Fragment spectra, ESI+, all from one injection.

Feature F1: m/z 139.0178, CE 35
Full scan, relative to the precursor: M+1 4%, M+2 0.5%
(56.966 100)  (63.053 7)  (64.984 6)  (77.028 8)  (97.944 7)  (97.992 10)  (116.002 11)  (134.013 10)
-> Reads as calcium adduct ion (CaC4H7N2O+). This scan alone may not settle the call. Confidence 0.91. Observed at 762 s.

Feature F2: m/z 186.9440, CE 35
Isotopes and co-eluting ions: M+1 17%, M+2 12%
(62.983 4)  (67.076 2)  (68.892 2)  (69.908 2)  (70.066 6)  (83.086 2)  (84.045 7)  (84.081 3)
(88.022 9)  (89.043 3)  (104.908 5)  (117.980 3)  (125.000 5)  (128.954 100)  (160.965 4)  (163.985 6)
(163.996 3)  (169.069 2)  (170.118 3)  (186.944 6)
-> Likely inorganic or metal-containing ion. Confidence 0.80. Observed at 778 s.

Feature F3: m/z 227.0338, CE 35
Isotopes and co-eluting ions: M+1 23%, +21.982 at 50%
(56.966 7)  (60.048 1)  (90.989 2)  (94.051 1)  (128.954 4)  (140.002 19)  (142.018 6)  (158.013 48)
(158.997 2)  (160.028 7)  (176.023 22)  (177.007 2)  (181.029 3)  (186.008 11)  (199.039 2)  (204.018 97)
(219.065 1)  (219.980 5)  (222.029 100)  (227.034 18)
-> Likely metal adduct ion. Confidence 0.84. Observed at 758 s.

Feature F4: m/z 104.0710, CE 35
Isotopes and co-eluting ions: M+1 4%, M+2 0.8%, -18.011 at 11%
(57.034 8)(C3H5O+ loss of CH5NO)  (58.066 29)(C3H8N+ loss of CH2O2)  (60.082 100)(C3H10N+ loss of CO2)  (62.930 7)  (86.061 37)(C4H8NO+ loss of H2O)  (104.071 52)(C4H10NO2+ precursor)
-> Likely 3-aminoisobutanoic acid, CC(CN)C(=O)O (C4H9NO2, [M+H]+). Likely class: Carboxylic acids and derivatives. Confidence 0.72. Observed at 770 s.
Chance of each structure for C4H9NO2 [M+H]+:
  3-aminoisobutanoic acid, CC(CN)C(=O)O, p=0.72
  other, p=0.28

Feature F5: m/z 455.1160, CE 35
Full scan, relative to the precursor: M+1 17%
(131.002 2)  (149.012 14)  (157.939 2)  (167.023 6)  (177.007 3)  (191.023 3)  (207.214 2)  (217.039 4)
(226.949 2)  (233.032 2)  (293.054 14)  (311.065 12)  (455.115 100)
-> Composition C15H28KO13+; not identified further. This ion alone may not settle the call. Observed at 772 s.

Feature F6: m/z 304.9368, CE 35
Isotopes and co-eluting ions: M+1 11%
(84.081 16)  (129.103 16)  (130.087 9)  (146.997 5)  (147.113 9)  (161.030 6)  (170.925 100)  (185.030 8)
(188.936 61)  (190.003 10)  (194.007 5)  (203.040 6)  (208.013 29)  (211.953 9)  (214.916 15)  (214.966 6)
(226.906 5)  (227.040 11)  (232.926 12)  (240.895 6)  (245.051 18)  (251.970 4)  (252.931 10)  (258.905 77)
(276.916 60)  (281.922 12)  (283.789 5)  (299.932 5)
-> Likely inorganic or metal-containing ion. Confidence 0.80. Observed at 767 s.

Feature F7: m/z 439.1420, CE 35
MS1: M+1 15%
(53.925 1)  (72.875 1)  (72.896 1)  (133.087 1)  (158.937 1)  (184.826 1)  (204.245 1)  (219.107 1)
(219.119 1)  (258.252 1)  (277.089 17)(C9H18NaO8+)  (380.141 1)  (439.142 100)(C15H28NaO13+ precursor)
-> Ion formula probably C15H28NaO13+. Confidence 0.56. Observed at 764 s.
Chance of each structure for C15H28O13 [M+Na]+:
  OCC(O)COC1OC(CO)C(OC2OC(CO)C(O)C(O)C2O)C(O)C1O, p=0.08
  OCC(O)COC1OC(C(O)CO)C(O)C1OC1OC(CO)C(O)C(O)C1O, p=0.05
  2-(D-glucopyranosyloxy)-3-hydroxypropyl D-galactopyranoside, OCC(COC1OC(CO)C(O)C(O)C1O)OC1OC(CO)C(O)C(O)C1O, p=0.04
  other, p=0.83

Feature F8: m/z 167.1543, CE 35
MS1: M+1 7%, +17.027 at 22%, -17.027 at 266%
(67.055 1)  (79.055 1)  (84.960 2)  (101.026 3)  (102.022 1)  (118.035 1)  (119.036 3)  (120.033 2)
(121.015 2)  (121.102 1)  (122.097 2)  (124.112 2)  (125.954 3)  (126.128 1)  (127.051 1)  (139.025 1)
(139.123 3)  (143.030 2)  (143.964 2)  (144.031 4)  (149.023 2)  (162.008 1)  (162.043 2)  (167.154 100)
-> Ion formula probably C10H19N2+. This ion alone may not settle the call. Observed at 770 s.

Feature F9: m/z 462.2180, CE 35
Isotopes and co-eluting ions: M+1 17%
(57.034 11)(C3H5O+)  (61.029 7)(C2H5O2+)  (72.971 6)  (73.029 7)(C3H5O2+)  (73.035 7)  (75.045 18)(C3H7O2+)  (76.923 6)  (85.029 31)(C4H5O2+)
(91.039 40)(C3H7O3+)  (93.055 96)(C3H9O3+)  (97.029 22)(C5H5O2+)  (115.128 7)  (127.039 30)(C6H7O3+)  (139.860 7)  (145.050 42)(C6H9O4+)  (163.060 100)(C6H11O5+)
(196.076 7)(C13H10NO+)  (199.174 6)  (215.108 49)(C14H15O2+)  (215.121 26)  (255.108 74)(C9H19O8+)  (257.989 8)  (273.740 9)  (325.113 9)
(369.144 8)  (446.316 7)  (462.218 19)(C17H36NO13+ precursor)
-> Ion C17H36NO13+, likely [M+NH4]+ of C17H32O13; structure open. Confidence 0.78. Observed at 771 s.

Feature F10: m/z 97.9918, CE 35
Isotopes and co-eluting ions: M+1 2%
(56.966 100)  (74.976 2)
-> Likely inorganic or metal-containing ion. This scan alone may not settle the call. Confidence 0.78. Observed at 762 s.

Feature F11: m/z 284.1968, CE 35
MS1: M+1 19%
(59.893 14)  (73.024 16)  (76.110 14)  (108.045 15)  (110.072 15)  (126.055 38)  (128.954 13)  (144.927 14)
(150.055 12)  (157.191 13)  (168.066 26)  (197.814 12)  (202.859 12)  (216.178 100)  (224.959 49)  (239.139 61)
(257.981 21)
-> Likely inorganic or metal-containing ion. This scan alone may not settle the call. Confidence 0.78. Observed at 767 s.

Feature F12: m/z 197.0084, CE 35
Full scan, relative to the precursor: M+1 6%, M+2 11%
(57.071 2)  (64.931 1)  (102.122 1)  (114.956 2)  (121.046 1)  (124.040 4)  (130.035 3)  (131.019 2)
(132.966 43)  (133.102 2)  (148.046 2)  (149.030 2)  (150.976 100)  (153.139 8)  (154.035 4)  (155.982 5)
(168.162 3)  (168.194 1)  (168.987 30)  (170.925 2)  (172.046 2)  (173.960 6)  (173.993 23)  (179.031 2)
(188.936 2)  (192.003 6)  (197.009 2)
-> Likely inorganic or metal-containing ion. Confidence 0.80. Observed at 758 s.

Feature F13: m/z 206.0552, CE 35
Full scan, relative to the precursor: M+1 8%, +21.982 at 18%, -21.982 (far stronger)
(67.040 2)  (67.060 2)  (72.887 1)  (72.902 1)  (86.097 24)(C5H12N+)  (101.024 1)  (116.053 3)  (146.982 100)(C2H5NaO4P+ loss of C3H9N)
(151.942 1)  (188.009 3)  (191.143 3)  (206.055 57)(C5H14NNaO4P+ precursor)
-> Likely Phosphocholine, C[N+](C)(C)CCOP(=O)([O-])O (C5H14NO4P, [M+Na]+). Likely class: Organic phosphoric acids and derivatives. Confidence 0.89. Observed at 766 s.
Chance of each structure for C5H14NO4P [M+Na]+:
  Phosphocholine, C[N+](C)(C)CCOP(=O)([O-])O, p=0.89
  other, p=0.11

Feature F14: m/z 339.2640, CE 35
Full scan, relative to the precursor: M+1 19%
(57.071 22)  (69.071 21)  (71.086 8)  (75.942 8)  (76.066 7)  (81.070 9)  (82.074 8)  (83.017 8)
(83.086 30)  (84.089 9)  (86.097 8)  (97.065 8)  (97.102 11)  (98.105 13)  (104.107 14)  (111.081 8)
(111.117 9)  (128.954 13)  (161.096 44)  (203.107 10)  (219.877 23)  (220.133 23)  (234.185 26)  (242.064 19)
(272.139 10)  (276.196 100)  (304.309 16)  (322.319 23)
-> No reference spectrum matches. Tentative formulas, best first: C19H35N2O3+, score 0.48. Fragments with one fitting formula: 111.117 C8H15+, 111.081 C7H11O+, 104.107 C5H14NO+, 97.102 C7H13+, 97.065 C6H9O+, 86.097 C5H12N+, 83.086 C6H11+, 81.070 C6H9+, 71.086 C5H11+, 69.071 C5H9+. Observed at 767 s.

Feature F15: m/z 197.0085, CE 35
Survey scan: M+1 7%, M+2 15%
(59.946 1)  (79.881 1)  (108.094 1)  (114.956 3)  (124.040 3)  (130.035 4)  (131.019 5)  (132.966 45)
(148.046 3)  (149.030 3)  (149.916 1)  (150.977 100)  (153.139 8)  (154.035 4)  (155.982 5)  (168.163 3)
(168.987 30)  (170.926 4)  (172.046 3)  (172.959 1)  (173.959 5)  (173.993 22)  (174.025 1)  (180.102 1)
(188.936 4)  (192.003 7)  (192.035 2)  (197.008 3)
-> Likely inorganic or metal-containing ion. Confidence 0.80. Observed at 769 s.

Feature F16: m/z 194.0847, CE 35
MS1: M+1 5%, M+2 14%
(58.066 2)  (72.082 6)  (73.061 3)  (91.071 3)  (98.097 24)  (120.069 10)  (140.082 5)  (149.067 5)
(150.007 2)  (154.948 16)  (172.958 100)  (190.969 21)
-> Ion formula probably C7H16NO3S+. This scan alone may not settle the call. Some main peaks are unassigned, so the spectrum may be mixed. Observed at 763 s.

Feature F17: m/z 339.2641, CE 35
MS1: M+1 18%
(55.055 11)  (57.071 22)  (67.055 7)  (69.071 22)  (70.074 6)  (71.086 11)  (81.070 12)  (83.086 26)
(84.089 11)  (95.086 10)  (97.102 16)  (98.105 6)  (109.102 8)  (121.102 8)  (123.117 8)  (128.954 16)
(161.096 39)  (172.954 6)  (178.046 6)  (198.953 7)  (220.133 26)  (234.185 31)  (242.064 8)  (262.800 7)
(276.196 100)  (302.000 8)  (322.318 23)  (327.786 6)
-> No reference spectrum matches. Tentative formulas, best first: C19H35N2O3+, score 0.71. If right, neutral C19H34N2O3, [M+H]+. If C19H35N2O3+: fragment formulas: 276.196 C17H26NO2+, 234.185 C15H24NO+, 161.096 C11H13O+, 123.117 C9H15+, 121.102 C9H13+, 109.102 C8H13+, 97.102 C7H13+, 95.086 C7H11+, 83.086 C6H11+, 81.070 C6H9+, 71.086 C5H11+, 69.071 C5H9+, 67.055 C5H7+, 57.071 C4H9+, 55.055 C4H7+. Observed at 778 s.

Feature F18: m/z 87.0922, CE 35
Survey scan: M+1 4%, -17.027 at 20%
(53.039 3)  (58.066 3)  (70.066 100)(C4H8N+ loss of NH3)  (87.092 21)(C4H11N2+ precursor)
-> Ion C4H11N2+, likely [M+H]+ of C4H10N2; structure open. Confidence 0.85. Observed at 768 s.
Chance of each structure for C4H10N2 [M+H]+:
  2-methylprop-1-ene-1,1-diamine, CC(C)=C(N)N, p=0.11
  1-imino-2-methylpropan-2-amine, CC(C)(N)C=N, p=0.04
  but-3-ene-1,1-diamine, C=CCC(N)N, p=0.04
  2-(methylideneamino)propan-2-amine, C=NC(C)(C)N, p=0.04
  pyrrolidin-3-amine, NC1CCNC1, p=0.03
  other, p=0.74

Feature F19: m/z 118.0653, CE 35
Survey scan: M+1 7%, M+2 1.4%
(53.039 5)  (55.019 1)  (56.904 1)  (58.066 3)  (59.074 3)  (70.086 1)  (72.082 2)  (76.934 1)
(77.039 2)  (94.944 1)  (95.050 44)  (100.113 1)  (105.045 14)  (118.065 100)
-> Ion formula probably C8H8N+. Observed at 762 s.

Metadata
Instrument: Q Exactive
Time: 24 hours
Material: marine particulate matter on filter
Dose: 90 nM
Setting: Puget Sound seawater, 8 m depth, summer
Method: HILIC positive mode DDA
Treatment: 13C7,15N-labelled homarine
Latitude and longitude as deposited: 48.15 N, 123.01 W
Project: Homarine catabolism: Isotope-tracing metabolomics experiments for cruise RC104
